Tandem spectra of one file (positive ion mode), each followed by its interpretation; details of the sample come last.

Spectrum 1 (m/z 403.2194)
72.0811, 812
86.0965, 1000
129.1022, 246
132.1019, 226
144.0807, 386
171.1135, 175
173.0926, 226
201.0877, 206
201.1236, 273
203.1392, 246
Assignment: Best ion formula, uncertain: C17H31N4O7+. Retention 1.5 min.
Assigned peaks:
  72.0811 C4H10N+
  86.0965 C5H12N+
  129.1022 C6H13N2O+
  132.1019 C6H14NO2+
  144.0807 C10H10N+
  171.1135 C8H15N2O2+
  173.0926 C7H13N2O3+
  201.0877 C8H13N2O4+
  201.1236 C9H17N2O3+
  203.1392 C9H19N2O3+

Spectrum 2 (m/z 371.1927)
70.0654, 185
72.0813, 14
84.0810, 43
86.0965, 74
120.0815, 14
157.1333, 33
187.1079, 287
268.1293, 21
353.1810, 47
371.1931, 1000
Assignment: Low-mass fragments fit 120.0815 C8H10N+, 86.0965 C5H12N+, 84.0810 C5H10N+, 70.0654 C4H8N+. Possible markers: 86.0965 (leucine or isoleucine immonium), 84.0810 (lysine or pipecolate immonium), 70.0654 (proline immonium). Formula candidates: C16H27N4O6+, score 0.50. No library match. Retention 1.5 min.

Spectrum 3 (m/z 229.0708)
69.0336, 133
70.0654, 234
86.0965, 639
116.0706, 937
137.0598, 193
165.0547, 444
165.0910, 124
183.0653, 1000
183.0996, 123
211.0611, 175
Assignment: Losses from the precursor: H2O to 211.0611, CH2O2 to 183.0653, CH2O2 + H2O to 165.0547. Low-mass fragments fit 70.0654 C4H8N+, 69.0336 C4H5O+. Possible markers: 70.0654 (proline immonium). Formula: undetermined. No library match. Retention 1.5 min.

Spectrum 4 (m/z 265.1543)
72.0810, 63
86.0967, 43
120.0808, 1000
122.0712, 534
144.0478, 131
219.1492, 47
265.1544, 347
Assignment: [M+H]+ of C14H20N2O3; probably Phenylalanylvaline, CC(C)C(NC(=O)C(N)Cc1ccccc1)C(=O)O or a near isomer. Class: Carboxylic acids and derivatives. Retention 1.5 min.
Assigned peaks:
  72.0810 C4H10N+
  86.0967 C5H12N+
  120.0808 C8H10N+
  219.1492 C13H19N2O+
  265.1544 C14H21N2O3+ precursor
Possible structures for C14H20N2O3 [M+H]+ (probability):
  Phenylalanylvaline, CC(C)C(NC(=O)C(N)Cc1ccccc1)C(=O)O: 0.88
  something else: 0.12

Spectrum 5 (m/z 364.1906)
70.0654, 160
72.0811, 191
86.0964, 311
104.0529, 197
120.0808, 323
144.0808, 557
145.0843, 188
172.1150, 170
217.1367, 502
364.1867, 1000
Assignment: Low-mass fragments fit 144.0808 C10H10N+, 120.0808 C8H10N+, 86.0964 C5H12N+, 72.0811 C4H10N+, 70.0654 C4H8N+. Possible markers: 120.0808 (phenylalanine immonium), 86.0964 (leucine or isoleucine immonium), 70.0654 (proline immonium). Formula: undetermined. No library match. Retention 1.5 min.

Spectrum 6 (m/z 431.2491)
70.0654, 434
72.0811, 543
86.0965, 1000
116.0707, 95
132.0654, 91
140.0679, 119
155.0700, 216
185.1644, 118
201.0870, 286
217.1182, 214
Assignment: Ion C19H35N4O7+, likely [M+H]+ of C19H34N4O7; structure open. Retention 1.6 min.
Assigned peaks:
  70.0654 C4H8N+
  72.0811 C4H10N+
  86.0965 C5H12N+
  116.0707 C5H10NO2+
  132.0654 C5H10NO3+
  155.0700 C8H11O3+
  185.1644 C10H21N2O+
  201.0870 C8H13N2O4+
  217.1182 C9H17N2O4+

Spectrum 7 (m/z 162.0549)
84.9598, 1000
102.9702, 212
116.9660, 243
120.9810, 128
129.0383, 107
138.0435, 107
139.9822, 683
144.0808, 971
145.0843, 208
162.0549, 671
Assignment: Best ion formula, uncertain: C9H8NO2+. The call may need more than this one scan. Much of the strong signal is not assigned to this ion. Retention 1.6 min.

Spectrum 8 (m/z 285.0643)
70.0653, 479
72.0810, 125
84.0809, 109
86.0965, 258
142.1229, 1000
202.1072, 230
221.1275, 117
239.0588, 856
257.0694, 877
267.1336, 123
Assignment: Losses from the precursor: CO to 257.0694, CH2O2 to 239.0588. Low-mass fragments fit 84.0809 C5H10N+, 72.0810 C4H10N+, 70.0653 C4H8N+. Possible markers: 70.0653 (proline immonium). Formula: undetermined. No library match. Retention 1.6 min.

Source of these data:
Sample origin: Homo sapiens
MS platform: Q Exactive
Dose: 20 mg feces
Method: C18 RP-UHPLC Q Exactive positive
Material: feces
Data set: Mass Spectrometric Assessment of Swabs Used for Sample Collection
Keywords: Swab, metabolomics, GNPS, feces
